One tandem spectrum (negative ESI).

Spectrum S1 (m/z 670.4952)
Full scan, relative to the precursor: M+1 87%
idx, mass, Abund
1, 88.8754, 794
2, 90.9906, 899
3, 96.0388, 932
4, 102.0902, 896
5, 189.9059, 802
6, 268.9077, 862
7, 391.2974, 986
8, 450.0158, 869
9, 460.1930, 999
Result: Tentative composition C38H69O9-. The selected precursor is its M+1 isotope peak. RT = 4.4 min Collision energy 35.

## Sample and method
Sample origin: Homo sapiens
Instrument: Obitrap ID-X Tribrid
Run details: decomposition stage: Fresh; method: HILIC, negative ESI, metabolomics; time: 2-10 days (fresh, pre-placement); material: tibial bone; clinical group: deceased body donor
Title: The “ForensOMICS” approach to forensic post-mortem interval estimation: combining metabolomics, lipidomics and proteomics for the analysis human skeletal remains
